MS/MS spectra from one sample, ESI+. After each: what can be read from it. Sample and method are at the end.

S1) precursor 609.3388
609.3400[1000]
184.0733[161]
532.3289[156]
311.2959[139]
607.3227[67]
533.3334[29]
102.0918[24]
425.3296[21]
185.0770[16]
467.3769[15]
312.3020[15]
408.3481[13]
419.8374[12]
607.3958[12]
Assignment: Ranked ion formulas (unconfirmed): C31H49N2O10+, score 0.24. RT 442 s.

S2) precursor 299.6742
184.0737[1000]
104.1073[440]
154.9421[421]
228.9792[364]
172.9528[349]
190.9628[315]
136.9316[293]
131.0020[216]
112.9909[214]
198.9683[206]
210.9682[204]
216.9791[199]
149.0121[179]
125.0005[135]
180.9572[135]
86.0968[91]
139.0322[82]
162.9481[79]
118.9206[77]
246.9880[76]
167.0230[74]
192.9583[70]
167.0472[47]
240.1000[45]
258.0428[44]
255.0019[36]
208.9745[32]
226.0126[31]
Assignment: No confident match or formula. RT 422 s.

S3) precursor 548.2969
341.3078[1000]
461.2636[961] C21H43NaO7P+ (C3H5NO2 lost)
146.9823[458] C2H5NaO4P+
487.2806[445] C23H45NaO7P+ (CH3NO2 lost)
207.9981[312] C3H8NNaO6P+
548.2969[304] precursor
342.3095[248]
462.2680[209]
195.0046[165]
546.3600[154]
184.0738[147]
443.2512[146]
488.2838[131]
95.0852[75] C7H11+
176.9905[60]
285.2800[55] C18H37O2+
475.2150[54]
477.2344[51]
230.0674[48] C9H12NO6+
120.9664[47]
189.9873[46] C3H6NNaO5P+
444.2615[45]
303.2855[43]
267.2703[41]
381.2936[40]
86.0967[40]
463.2796[37]
104.1068[36]
Assignment: Ion formula C24H48NNaO9P+; adduct and structure open. Likely class: Glycerophospholipids. (p = 1.00). RT 416 s.

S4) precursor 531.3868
531.3875[1000] precursor
311.2956[131] C20H39O2+
312.2974[22]
102.0919[11]
408.3435[9]
Assignment: Best ion formula, uncertain: C27H56NaO8+. Likely class: Organooxygen compounds. Another ion of the same compound would help confirm this. (p = 0.73). RT 451 s.

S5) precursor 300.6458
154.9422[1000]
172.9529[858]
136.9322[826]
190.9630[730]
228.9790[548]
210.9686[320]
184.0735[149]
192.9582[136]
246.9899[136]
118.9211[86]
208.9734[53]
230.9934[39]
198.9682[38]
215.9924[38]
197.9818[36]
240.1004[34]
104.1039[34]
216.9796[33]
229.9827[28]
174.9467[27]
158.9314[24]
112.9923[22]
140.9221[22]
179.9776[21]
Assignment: Reads as inorganic or metal-containing ion. (p = 0.80). RT 417 s.

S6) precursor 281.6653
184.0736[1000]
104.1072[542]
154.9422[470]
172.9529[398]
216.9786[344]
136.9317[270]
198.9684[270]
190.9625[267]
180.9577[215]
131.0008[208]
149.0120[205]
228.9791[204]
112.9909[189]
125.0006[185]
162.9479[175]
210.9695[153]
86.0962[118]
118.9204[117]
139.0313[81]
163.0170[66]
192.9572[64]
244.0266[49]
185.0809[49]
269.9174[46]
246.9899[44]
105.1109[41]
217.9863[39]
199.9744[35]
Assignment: Unknown. RT 425 s.

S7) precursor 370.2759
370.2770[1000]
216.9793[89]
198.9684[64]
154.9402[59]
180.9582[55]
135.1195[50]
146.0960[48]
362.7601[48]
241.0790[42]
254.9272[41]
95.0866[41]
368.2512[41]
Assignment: Best ion formula, uncertain: C24H36NO2+. This scan alone may not settle the call. RT 410 s.

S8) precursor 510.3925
104.1073[1000] C5H14NO+
184.0743[996] C5H15NO4P+
510.3909[551] precursor
508.3794[392]
124.9999[346] C2H6O4P+
86.0967[155] C5H12N+
181.0256[152] C5H10O5P+
185.0769[120]
240.0982[117]
105.1111[99]
507.3320[77]
166.0617[38]
167.9805[32]
Assignment: Likely formula C26H56NO6P ([M+H]+, ion C26H57NO6P+). Likely class: Glycerophospholipids. (p = 0.98). RT 433 s.

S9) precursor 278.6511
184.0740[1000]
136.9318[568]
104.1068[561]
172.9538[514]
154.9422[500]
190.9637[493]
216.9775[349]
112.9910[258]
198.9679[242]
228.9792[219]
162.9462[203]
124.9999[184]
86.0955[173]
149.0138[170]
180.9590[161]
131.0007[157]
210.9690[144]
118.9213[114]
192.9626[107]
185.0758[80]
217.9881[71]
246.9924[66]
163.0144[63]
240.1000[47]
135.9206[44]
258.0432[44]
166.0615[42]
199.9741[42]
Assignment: Reads as inorganic or metal-containing ion. This scan alone may not settle the call. (p = 0.73). RT 420 s.

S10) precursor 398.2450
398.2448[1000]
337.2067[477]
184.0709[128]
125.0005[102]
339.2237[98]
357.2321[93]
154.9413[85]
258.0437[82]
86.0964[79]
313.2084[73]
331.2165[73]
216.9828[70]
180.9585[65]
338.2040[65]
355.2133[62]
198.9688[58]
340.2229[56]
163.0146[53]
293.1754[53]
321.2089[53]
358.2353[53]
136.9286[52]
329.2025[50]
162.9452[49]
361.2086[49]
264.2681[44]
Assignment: Ion formula C26H33NNaO+; adduct and structure open. Another ion of the same compound would help confirm this. RT 448 s.

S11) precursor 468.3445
294.3164[1000] C20H40N+
295.3188[265]
312.3259[256] C20H42NO+
466.3288[133]
392.2946[86] C20H43NO4P+ (C3H8O2 lost)
155.0101[82] C3H8O5P+
448.3171[77]
184.0728[52] C5H15NO4P+
313.3272[51]
466.5336[51]
98.9856[27]
296.3209[23]
393.3046[21]
465.3068[21]
Assignment: Likely the lipid LPE O-18:0 (C23H50NO6P, [M+H]+). (p = 0.88). RT 428 s.

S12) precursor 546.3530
487.2798[1000] C23H45NaO7P+ (C3H9N lost)
104.1073[428] C5H14NO+
488.2839[260]
546.3538[204] precursor
341.3067[201] C21H41O3+
146.9821[154] C2H5NaO4P+
184.0741[78]
86.0974[56] C5H12N+
489.2893[47]
506.3626[47] C26H53NO6P+ (HNaO lost)
342.3107[44]
477.2292[40]
105.1111[37]
443.2514[32]
543.3452[28]
543.8495[28]
461.2646[28]
495.2405[26]
513.8084[20]
Assignment: Tentatively the lipid LPC 18:0 (C26H54NO7P, [M+Na]+). (p = 0.54). RT 422 s.

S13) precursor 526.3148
184.0739[1000] C5H15NO4P+
341.3060[491] C21H41O3+
342.3097[130]
155.0110[75] C3H8O5P+
185.0775[62]
173.0217[58] C3H10O6P+
354.3014[50] C21H40NO3+
98.9846[42] H4O4P+
125.0001[41] C2H6O4P+
88.0395[39]
86.0973[23]
267.2693[21]
Assignment: Tentatively the lipid LPS 18:0 (C24H48NO9P, [M+H]+). (p = 0.57). RT 415 s.

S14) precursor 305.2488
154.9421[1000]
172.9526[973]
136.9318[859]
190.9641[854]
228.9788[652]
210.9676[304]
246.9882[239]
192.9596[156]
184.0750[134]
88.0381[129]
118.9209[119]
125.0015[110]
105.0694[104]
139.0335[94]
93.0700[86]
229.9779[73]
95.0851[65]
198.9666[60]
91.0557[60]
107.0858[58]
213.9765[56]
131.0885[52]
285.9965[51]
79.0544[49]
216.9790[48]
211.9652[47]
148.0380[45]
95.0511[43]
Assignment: No annotation. RT 414 s.

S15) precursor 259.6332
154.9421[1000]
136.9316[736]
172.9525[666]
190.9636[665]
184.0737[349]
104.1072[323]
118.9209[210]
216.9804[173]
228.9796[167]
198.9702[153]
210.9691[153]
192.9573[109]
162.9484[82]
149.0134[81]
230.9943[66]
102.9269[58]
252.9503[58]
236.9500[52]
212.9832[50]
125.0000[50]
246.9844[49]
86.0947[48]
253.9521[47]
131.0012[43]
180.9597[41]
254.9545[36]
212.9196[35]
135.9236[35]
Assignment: Reads as inorganic or metal-containing ion. (p = 0.80). RT 393 s.

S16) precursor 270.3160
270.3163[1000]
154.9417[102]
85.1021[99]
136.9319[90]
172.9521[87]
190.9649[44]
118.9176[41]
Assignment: Ion formula C18H40N+; adduct and structure open. RT 434 s.

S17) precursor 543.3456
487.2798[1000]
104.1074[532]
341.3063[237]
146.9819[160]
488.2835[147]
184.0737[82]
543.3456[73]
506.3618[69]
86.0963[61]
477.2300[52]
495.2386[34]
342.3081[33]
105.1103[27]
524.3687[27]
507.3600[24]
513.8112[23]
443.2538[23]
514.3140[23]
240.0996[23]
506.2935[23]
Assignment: No confident match or formula. RT 422 s.

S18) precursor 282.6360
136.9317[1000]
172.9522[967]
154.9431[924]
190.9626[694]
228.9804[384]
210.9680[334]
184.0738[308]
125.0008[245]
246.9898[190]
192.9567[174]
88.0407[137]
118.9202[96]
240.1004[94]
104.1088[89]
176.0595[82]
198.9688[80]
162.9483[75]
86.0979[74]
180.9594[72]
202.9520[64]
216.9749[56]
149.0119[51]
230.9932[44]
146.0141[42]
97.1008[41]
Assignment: Reads as inorganic or metal-containing ion. (p = 0.80). RT 415 s.

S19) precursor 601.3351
341.3065[1000] C21H41O3+
342.3092[262]
155.0115[142] C3H8O5P+
98.9842[50] H4O4P+
261.0357[36]
343.3129[35]
335.0735[32]
173.0204[25]
267.2675[24]
184.0748[24]
599.3961[23]
283.2643[22]
95.0869[20]
421.2747[20]
Assignment: Likely the lipid LPI 18:0 (C27H53O12P, [M+H]+). (p = 0.78). RT 412 s.

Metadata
Organism: Mus musculus
Acquired on: impact
Preparation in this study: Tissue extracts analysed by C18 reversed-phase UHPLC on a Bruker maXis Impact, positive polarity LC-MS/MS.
Method: C18 RP-UHPLC positive maXis Impact
Material: uterus
Repository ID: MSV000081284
